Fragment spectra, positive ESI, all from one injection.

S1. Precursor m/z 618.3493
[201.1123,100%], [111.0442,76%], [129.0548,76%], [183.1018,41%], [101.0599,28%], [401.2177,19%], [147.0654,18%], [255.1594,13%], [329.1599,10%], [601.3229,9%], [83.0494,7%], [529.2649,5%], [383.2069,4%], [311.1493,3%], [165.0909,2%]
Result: [M+NH4]+ of C30H48O12, probably (AA-BD)3 cyclic, O=C1CCCCC(=O)OCCCCOC(=O)CCCCC(=O)OCCCCOC(=O)CCCCC(=O)OCCCCO1. Class: Carboxylic acids and derivatives. Estimated probability 0.82. Observed at 5.9 min.
Candidates for C30H48O12 [M+NH4]+, with the chance of each: (AA-BD)3 cyclic, O=C1CCCCC(=O)OCCCCOC(=O)CCCCC(=O)OCCCCOC(=O)CCCCC(=O)OCCCCO1 82%; other 18%
Peak assignments: 83.0494 C5H7O+; 101.0599 C5H9O2+; 111.0442 C6H7O2+; 129.0548 C6H9O3+; 147.0654 C6H11O4+; 183.1018 C10H15O3+; 201.1123 C10H17O4+; 255.1594 C14H23O4+; 329.1599 C16H25O7+; 401.2177 C20H33O8+; 529.2649 C26H41O11+ (loss of C4H11NO); 601.3229 C30H49O12+ (loss of NH3)

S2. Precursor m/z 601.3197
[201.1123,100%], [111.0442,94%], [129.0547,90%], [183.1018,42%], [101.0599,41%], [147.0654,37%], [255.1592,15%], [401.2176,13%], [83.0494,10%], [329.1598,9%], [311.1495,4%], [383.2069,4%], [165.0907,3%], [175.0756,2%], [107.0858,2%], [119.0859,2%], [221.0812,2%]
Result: [M+H]+ of C30H48O12, probably (AA-BD)3 cyclic, O=C1CCCCC(=O)OCCCCOC(=O)CCCCC(=O)OCCCCOC(=O)CCCCC(=O)OCCCCO1. Class: Carboxylic acids and derivatives. Estimated probability 0.81. Observed at 5.9 min.
Candidates for C30H48O12 [M+H]+, with the chance of each: (AA-BD)3 cyclic, O=C1CCCCC(=O)OCCCCOC(=O)CCCCC(=O)OCCCCOC(=O)CCCCC(=O)OCCCCO1 81%; other 19%
Peak assignments: 83.0494 C5H7O+; 101.0599 C5H9O2+; 111.0442 C6H7O2+; 129.0547 C6H9O3+; 147.0654 C6H11O4+; 183.1018 C10H15O3+; 201.1123 C10H17O4+; 255.1592 C14H23O4+; 329.1598 C16H25O7+; 401.2176 C20H33O8+

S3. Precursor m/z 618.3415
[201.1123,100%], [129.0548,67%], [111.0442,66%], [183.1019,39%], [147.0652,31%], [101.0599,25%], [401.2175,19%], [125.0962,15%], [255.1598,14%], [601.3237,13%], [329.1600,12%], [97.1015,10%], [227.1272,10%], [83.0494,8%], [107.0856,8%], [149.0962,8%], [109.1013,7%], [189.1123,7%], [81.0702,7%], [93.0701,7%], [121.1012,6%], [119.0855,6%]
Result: Formula candidates: C30H53NO10P+, score 0.58. The first would be C30H52NO10P as [M+H]+. Assuming C30H53NO10P+: assigned ions: 329.1600 C16H25O7+, 255.1598 C14H23O4+, 227.1272 C12H19O4+, 201.1123 C10H17O4+, 189.1123 C9H17O4+, 183.1019 C10H15O3+, 149.0962 C10H13O+, 147.0652 C6H11O4+, 129.0548 C6H9O3+, 125.0962 C8H13O+, 121.1012 C9H13+, 119.0855 C9H11+, 111.0442 C6H7O2+, 109.1013 C8H13+, 107.0856 C8H11+, 101.0599 C5H9O2+, 97.1015 C7H13+, 93.0701 C7H9+, 83.0494 C5H7O+, 81.0702 C6H9+. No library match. Observed at 5.9 min.

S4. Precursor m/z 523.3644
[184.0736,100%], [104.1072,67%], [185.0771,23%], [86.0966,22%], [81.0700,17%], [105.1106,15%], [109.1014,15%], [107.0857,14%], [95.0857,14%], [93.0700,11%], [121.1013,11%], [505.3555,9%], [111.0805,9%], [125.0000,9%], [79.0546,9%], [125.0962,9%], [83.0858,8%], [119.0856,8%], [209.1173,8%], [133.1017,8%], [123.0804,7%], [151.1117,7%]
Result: Fragments with one fitting formula: 151.1117 C10H15O+, 133.1017 C10H13+, 125.0962 C8H13O+, 123.0804 C8H11O+, 121.1013 C9H13+, 119.0856 C9H11+, 111.0805 C7H11O+, 109.1014 C8H13+, 107.0857 C8H11+, 104.1072 C5H14NO+, 95.0857 C7H11+, 93.0700 C7H9+, 86.0966 C5H12N+, 83.0858 C6H11+, 81.0700 C6H9+, 79.0546 C6H7+. Commonly read as 104.1072 (choline), though other structures fit. Formula: undetermined. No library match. Observed at 5.9 min.

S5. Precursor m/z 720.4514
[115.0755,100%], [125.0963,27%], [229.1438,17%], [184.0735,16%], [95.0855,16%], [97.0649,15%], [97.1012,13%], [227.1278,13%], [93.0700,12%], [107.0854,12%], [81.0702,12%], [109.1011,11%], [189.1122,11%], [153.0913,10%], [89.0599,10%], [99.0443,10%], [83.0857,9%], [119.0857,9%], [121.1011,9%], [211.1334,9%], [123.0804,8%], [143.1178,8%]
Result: Tentative composition C36H66NO13+. Estimated probability 0.59. Observed at 5.9 min.
Peak assignments: 81.0702 C6H9+; 83.0857 C6H11+; 89.0599 C4H9O2+; 93.0700 C7H9+; 95.0855 C7H11+; 97.0649 C6H9O+; 97.1012 C7H13+; 99.0443 C5H7O2+; 107.0854 C8H11+; 109.1011 C8H13+; 115.0755 C6H11O2+; 119.0857 C9H11+; 121.1011 C9H13+; 123.0804 C8H11O+; 125.0963 C8H13O+; 153.0913 C9H13O2+; 184.0735 C9H12O4+•; 189.1122 C9H17O4+; 211.1334 C12H19O3+; 227.1278 C12H19O4+; 229.1438 C12H21O4+

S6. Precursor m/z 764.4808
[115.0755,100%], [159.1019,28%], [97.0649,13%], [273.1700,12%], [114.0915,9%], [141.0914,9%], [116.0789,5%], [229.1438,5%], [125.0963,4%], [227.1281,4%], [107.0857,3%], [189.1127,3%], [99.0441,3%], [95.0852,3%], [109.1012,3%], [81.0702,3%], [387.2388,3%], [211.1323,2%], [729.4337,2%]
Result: Fragments with one fitting formula: 159.1019 C8H15O3+, 141.0914 C8H13O2+, 115.0755 C6H11O2+, 114.0915 C6H12NO+, 97.0649 C6H9O+. Formula: undetermined. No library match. Observed at 5.9 min.

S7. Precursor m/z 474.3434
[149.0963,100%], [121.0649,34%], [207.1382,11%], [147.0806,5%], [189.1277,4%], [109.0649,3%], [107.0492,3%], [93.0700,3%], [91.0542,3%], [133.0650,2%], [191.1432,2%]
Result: Formula candidates: C25H48NO7+, score 0.89. Assuming C25H48NO7+: fragment formulas: 207.1382 C13H19O2+, 149.0963 C10H13O+, 147.0806 C10H11O+, 121.0649 C8H9O+. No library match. Observed at 6.0 min.

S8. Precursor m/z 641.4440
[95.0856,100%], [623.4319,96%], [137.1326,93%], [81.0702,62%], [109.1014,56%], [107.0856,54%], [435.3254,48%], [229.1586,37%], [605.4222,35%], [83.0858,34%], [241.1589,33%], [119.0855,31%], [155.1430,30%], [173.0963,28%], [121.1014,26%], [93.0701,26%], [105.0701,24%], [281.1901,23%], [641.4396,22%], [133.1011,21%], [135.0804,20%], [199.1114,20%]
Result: Tentative composition C39H61O7+. Another ion of the same compound would help confirm this. Estimated probability 0.78. Observed at 6.0 min.
Peak assignments: 81.0702 C6H9+; 83.0858 C6H11+; 93.0701 C7H9+; 95.0856 C7H11+; 105.0701 C8H9+; 107.0856 C8H11+; 109.1014 C8H13+; 119.0855 C9H11+; 121.1014 C9H13+; 133.1011 C10H13+; 135.0804 C9H11O+; 137.1326 C10H17+; 155.1430 C10H19O+; 173.0963 C12H13O+; 199.1114 C14H15O+; 229.1586 C16H21O+; 241.1589 C17H21O+; 281.1901 C20H25O+; 435.3254 C30H43O2+; 605.4222 C39H57O5+ (loss of 2 H2O); 623.4319 C39H59O6+ (loss of H2O); 641.4396 C39H61O7+ precursor

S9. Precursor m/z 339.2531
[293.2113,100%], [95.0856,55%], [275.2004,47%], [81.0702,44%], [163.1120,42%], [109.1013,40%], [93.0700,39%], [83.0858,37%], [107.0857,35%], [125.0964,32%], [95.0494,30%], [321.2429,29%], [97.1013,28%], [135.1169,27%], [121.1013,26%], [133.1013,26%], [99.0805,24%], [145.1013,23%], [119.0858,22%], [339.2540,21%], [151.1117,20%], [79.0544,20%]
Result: Tentatively the lipid FA 18:3;O2 ethyl ester (C20H34O4, [M+H]+). Estimated probability 0.51. Observed at 6.0 min.
Peak assignments: 79.0544 C6H7+; 81.0702 C6H9+; 83.0858 C6H11+; 93.0700 C7H9+; 95.0494 C6H7O+; 95.0856 C7H11+; 97.1013 C7H13+; 99.0805 C6H11O+; 107.0857 C8H11+; 109.1013 C8H13+; 119.0858 C9H11+; 121.1013 C9H13+; 125.0964 C8H13O+; 133.1013 C10H13+; 135.1169 C10H15+; 145.1013 C11H13+; 151.1117 C10H15O+; 163.1120 C11H15O+; 275.2004 C18H27O2+ (loss of C2H8O2); 293.2113 C18H29O3+ (loss of C2H6O); 321.2429 C20H33O3+ (loss of H2O); 339.2540 C20H35O4+ precursor

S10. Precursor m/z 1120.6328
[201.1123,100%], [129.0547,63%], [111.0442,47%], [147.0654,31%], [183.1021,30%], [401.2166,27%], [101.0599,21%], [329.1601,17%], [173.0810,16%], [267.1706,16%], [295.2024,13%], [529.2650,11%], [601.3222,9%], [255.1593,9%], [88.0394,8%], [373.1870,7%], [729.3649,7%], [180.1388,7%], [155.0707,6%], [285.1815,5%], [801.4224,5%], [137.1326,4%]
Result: Fragments with one fitting formula: 155.0707 C8H11O3+, 147.0654 C6H11O4+, 129.0547 C6H9O3+, 111.0442 C6H7O2+, 101.0599 C5H9O2+, 88.0394 C3H6NO2+. Formula: undetermined. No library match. Observed at 6.0 min.

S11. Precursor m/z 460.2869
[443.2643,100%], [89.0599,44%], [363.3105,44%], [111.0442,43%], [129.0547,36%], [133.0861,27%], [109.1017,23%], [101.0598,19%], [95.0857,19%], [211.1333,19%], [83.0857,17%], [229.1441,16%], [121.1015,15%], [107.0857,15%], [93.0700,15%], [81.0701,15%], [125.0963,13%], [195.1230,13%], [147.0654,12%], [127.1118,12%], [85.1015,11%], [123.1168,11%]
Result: Fragments with one fitting formula: 147.0654 C6H11O4+, 133.0861 C6H13O3+, 129.0547 C6H9O3+, 127.1118 C8H15O+, 125.0963 C8H13O+, 123.1168 C9H15+, 121.1015 C9H13+, 111.0442 C6H7O2+, 109.1017 C8H13+, 107.0857 C8H11+, 101.0598 C5H9O2+, 95.0857 C7H11+, 93.0700 C7H9+, 89.0599 C4H9O2+, 85.1015 C6H13+, 83.0857 C6H11+, 81.0701 C6H9+. Commonly read as 133.0861 (polyethylene glycol unit), 89.0599 (polyethylene glycol unit), though other structures fit. Formula: undetermined. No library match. Observed at 6.0 min.

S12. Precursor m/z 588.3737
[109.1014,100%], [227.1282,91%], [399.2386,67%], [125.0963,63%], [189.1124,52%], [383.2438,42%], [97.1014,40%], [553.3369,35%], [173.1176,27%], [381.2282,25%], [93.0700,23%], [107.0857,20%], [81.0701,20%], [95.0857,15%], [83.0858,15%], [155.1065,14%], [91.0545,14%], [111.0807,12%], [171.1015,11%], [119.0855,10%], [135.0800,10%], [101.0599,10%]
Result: Tentative composition C30H54NO10+. Observed at 6.0 min.
Peak assignments: 81.0701 C6H9+; 83.0858 C6H11+; 91.0545 C7H7+; 93.0700 C7H9+; 95.0857 C7H11+; 97.1014 C7H13+; 101.0599 C5H9O2+; 107.0857 C8H11+; 109.1014 C8H13+; 111.0807 C7H11O+; 119.0855 C9H11+; 125.0963 C8H13O+; 135.0800 C9H11O+; 155.1065 C9H15O2+; 171.1015 C9H15O3+; 173.1176 C9H17O3+; 189.1124 C9H17O4+; 227.1282 C12H19O4+; 381.2282 C21H33O6+; 383.2438 C21H35O6+; 399.2386 C21H35O7+; 553.3369 C30H49O9+ (loss of H2O + NH3)

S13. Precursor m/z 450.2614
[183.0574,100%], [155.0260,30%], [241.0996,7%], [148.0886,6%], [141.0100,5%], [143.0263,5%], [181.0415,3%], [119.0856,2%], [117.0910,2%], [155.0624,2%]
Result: Formula candidates: C21H41NO7P+, score 0.84. The first would be C21H40NO7P as [M+H]+. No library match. Observed at 6.0 min.

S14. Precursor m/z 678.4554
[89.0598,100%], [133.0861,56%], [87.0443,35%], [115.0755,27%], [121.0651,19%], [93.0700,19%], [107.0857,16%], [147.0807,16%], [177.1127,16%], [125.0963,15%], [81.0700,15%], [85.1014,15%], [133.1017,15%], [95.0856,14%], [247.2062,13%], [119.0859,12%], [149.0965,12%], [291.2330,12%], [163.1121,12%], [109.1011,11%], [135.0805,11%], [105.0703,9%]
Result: Fragments with one fitting formula: 163.1121 C11H15O+, 149.0965 C10H13O+, 135.0805 C9H11O+, 133.1017 C10H13+, 133.0861 C6H13O3+, 125.0963 C8H13O+, 121.0651 C8H9O+, 119.0859 C9H11+, 115.0755 C6H11O2+, 109.1011 C8H13+, 107.0857 C8H11+, 105.0703 C8H9+, 95.0856 C7H11+, 93.0700 C7H9+, 89.0598 C4H9O2+, 87.0443 C4H7O2+, 85.1014 C6H13+, 81.0700 C6H9+. Commonly read as 133.0861 (polyethylene glycol unit), 89.0598 (polyethylene glycol unit), though other structures fit. Formula: undetermined. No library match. Observed at 6.0 min.

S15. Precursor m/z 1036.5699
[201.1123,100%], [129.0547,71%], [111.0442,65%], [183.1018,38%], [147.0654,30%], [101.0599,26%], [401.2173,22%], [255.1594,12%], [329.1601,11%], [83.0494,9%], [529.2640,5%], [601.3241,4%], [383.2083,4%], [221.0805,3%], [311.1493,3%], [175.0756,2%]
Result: C50H86NO21+; most likely C50H82O21 as [M+NH4]+. No structure assigned. Estimated probability 0.80. Observed at 6.0 min.
Peak assignments: 83.0494 C5H7O+; 101.0599 C5H9O2+; 111.0442 C6H7O2+; 129.0547 C6H9O3+; 147.0654 C6H11O4+; 183.1018 C10H15O3+; 201.1123 C10H17O4+; 255.1594 C14H23O4+; 329.1601 C16H25O7+; 401.2173 C20H33O8+; 601.3241 C30H49O12+

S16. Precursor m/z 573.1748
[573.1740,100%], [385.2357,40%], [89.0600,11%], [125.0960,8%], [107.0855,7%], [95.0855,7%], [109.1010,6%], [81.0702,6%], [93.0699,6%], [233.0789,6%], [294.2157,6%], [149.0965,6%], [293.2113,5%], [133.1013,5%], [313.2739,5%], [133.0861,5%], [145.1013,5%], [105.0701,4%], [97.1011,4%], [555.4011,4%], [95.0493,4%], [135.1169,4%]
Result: C30H30NaO10+; most likely C30H30O10 as [M+Na]+. No structure assigned. Another ion of the same compound would help confirm this. Estimated probability 0.73. Observed at 6.0 min.
Peak assignments: 81.0702 C6H9+; 89.0600 C4H9O2+; 93.0699 C7H9+; 95.0493 C6H7O+; 95.0855 C7H11+; 97.1011 C7H13+; 105.0701 C8H9+; 107.0855 C8H11+; 109.1010 C8H13+; 125.0960 C8H13O+; 133.0861 C6H13O3+; 133.1013 C10H13+; 135.1169 C10H15+; 145.1013 C11H13+; 149.0965 C10H13O+; 233.0789 C11H14NaO4+; 573.1740 C30H30NaO10+ precursor

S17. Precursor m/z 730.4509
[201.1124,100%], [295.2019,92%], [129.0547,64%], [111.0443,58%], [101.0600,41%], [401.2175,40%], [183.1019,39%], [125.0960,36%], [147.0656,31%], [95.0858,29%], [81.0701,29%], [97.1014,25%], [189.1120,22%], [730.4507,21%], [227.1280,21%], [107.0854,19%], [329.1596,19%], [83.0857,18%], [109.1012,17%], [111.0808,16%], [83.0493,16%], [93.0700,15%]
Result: Fragments with one fitting formula: 147.0656 C6H11O4+, 129.0547 C6H9O3+, 125.0960 C8H13O+, 111.0808 C7H11O+, 111.0443 C6H7O2+, 109.1012 C8H13+, 107.0854 C8H11+, 101.0600 C5H9O2+, 97.1014 C7H13+, 95.0858 C7H11+, 93.0700 C7H9+, 83.0857 C6H11+, 83.0493 C5H7O+, 81.0701 C6H9+. Formula candidates: C36H64N3O12+, score 0.34. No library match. Observed at 6.0 min.

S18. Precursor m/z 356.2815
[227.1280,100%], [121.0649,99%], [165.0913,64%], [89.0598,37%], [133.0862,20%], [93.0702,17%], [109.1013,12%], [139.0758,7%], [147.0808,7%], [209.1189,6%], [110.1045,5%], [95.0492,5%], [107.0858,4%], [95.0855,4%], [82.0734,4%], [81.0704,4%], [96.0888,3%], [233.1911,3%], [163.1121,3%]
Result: Tentatively CC(C)(C)CC(C)(C)c1ccc(OCCOCCOCCO)cc1 (C20H34O4, [M+NH4]+). Estimated probability 0.62. Observed at 6.0 min.
Candidates for C20H34O4 [M+NH4]+, with the chance of each: CC(C)(C)CC(C)(C)c1ccc(OCCOCCOCCO)cc1 62%; CCCCCC(C)(C)c1ccc(OCCOCCOCCO)cc1 6%; other 32%
Peak assignments: 93.0702 C7H9+; 95.0492 C6H7O+; 95.0855 C7H11+; 107.0858 C8H11+; 109.1013 C8H13+; 121.0649 C8H9O+; 139.0758 C8H11O2+; 147.0808 C10H11O+; 165.0913 C10H13O2+; 227.1280 C12H19O4+

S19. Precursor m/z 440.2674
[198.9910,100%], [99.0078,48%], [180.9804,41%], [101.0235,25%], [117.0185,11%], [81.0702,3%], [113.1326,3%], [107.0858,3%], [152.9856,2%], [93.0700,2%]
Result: Tentatively Docusate, CCCCC(CC)COC(=O)CC(C(=O)OCC(CC)CCCC)S(=O)(=O)O (C20H38O7S, [M+NH4]+). Class: Fatty Acyls. Estimated probability 0.65. Observed at 6.1 min.
Candidates for C20H38O7S [M+NH4]+, with the chance of each: Docusate, CCCCC(CC)COC(=O)CC(C(=O)OCC(CC)CCCC)S(=O)(=O)O 65%; 1,4-di(octan-3-yloxy)-1,4-dioxobutane-2-sulfonic acid, CCCCCC(CC)OC(=O)CC(C(=O)OC(CC)CCCCC)S(=O)(=O)O 4%; 1,4-dioctoxy-1,4-dioxobutane-2-sulfonic acid, CCCCCCCCOC(=O)CC(C(=O)OCCCCCCCC)S(=O)(=O)O 3%; other 28%
Peak assignments: 99.0078 C4H3O3+; 101.0235 C4H5O3+; 117.0185 C4H5O4+; 180.9804 C4H5O6S+; 198.9910 C4H7O7S+

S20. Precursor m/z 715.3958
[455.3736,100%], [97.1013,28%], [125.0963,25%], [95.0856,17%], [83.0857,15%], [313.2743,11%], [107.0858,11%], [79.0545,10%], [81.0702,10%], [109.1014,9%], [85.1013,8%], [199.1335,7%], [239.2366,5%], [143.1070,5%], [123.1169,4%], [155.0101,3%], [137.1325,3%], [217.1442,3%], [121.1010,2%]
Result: Fragments with one fitting formula: 125.0963 C8H13O+, 109.1014 C8H13+, 107.0858 C8H11+, 97.1013 C7H13+, 95.0856 C7H11+, 85.1013 C6H13+, 83.0857 C6H11+, 81.0702 C6H9+, 79.0545 C6H7+. Formula candidates: C42H55N2O8+, score 0.16. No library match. Observed at 6.1 min.

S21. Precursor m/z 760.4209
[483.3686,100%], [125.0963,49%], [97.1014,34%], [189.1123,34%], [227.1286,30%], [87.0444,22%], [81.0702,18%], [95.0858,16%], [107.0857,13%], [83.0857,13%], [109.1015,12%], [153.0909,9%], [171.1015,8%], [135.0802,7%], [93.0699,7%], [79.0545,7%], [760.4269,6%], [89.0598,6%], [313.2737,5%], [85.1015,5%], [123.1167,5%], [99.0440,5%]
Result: Fragments with one fitting formula: 171.1015 C9H15O3+, 125.0963 C8H13O+, 109.1015 C8H13+, 107.0857 C8H11+, 97.1014 C7H13+, 95.0858 C7H11+, 93.0699 C7H9+, 89.0598 C4H9O2+, 87.0444 C4H7O2+, 83.0857 C6H11+, 81.0702 C6H9+, 79.0545 C6H7+. Formula: undetermined. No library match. Observed at 6.1 min.

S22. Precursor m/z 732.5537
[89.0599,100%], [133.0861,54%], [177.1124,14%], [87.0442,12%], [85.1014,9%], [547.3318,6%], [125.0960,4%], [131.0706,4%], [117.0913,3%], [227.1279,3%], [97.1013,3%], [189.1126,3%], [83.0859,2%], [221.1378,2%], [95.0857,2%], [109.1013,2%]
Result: Formula candidates: C40H79NO8P+, score 0.85. The first would be C40H78NO8P as [M+H]+. Assuming C40H79NO8P+: assigned ions: 87.0442 C4H7O2+, 85.1014 C6H13+. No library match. Observed at 6.2 min.

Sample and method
Species named by the depositors: Homo sapiens
Acquired on: Q Exactive
Material: surface swab
Extract: ethanol
Setting: house
Study: Homechem LCMS data
Keywords: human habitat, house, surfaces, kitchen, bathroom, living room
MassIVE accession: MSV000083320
